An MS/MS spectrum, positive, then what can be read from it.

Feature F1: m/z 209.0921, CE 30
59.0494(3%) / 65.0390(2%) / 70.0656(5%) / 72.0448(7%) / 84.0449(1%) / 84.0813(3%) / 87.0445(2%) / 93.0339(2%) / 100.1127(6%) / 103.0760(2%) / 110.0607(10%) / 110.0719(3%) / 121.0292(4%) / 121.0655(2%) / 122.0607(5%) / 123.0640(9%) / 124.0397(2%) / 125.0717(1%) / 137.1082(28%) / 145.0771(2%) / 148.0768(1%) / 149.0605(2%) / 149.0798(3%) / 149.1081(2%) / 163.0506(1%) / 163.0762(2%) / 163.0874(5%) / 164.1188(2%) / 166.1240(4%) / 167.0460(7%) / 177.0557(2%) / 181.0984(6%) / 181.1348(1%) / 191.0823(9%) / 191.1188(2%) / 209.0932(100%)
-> Likely formula C10H12N2O3 ([M+H]+, ion C10H13N2O3+).
Peak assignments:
  m/z 59.0494 C3H7O+
  m/z 65.0390 C5H5+
  m/z 70.0656 C4H8N+
  m/z 72.0448 C3H6NO+
  m/z 84.0449 C4H6NO+
  m/z 84.0813 C5H10N+
  m/z 87.0445 C4H7O2+
  m/z 93.0339 C6H5O+
  m/z 110.0607 C6H8NO+ (C4H5NO2 lost)
  m/z 121.0292 C7H5O2+ (C3H8N2O lost)
  m/z 121.0655 C8H9O+ (C2H4N2O2 lost)
  m/z 122.0607 C7H8NO+ (C3H5NO2 lost)
  m/z 124.0397 C6H6NO2+ (C4H7NO lost)
  m/z 125.0717 C6H9N2O+ (C4H4O2 lost)
  m/z 137.1082 C8H13N2+ (C2O3 lost)
  m/z 145.0771 C9H9N2+ (CH2O2 + H2O lost)
  m/z 148.0768 C9H10NO+ (CH3NO2 lost)
  m/z 149.0605 C9H9O2+ (CH4N2O lost)
  m/z 163.0506 C8H7N2O2+ (C2H6O lost)
  m/z 163.0874 C9H11N2O+ (CH2O2 lost)
  m/z 167.0460 C7H7N2O3+ (C3H6 lost)
  m/z 181.0984 C9H13N2O2+ (CO lost)
  m/z 191.0823 C10H11N2O2+ (H2O lost)
  m/z 209.0932 C10H13N2O3+ (precursor)

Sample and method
MS platform: Thermo Orbitrap Exploris 480
Preparation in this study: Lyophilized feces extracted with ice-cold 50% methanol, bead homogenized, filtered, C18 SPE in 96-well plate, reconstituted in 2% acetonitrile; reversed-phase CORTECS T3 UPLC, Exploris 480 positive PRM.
This injection: clinical group: ME/CFS patient; material: feces; extract: 50% methanol, C18 solid phase extraction; condition: MECFS; chromatography: Reversed phase; CORTECS UPLC T3 (50 x 2.1mm, 1.6um)
Dataset: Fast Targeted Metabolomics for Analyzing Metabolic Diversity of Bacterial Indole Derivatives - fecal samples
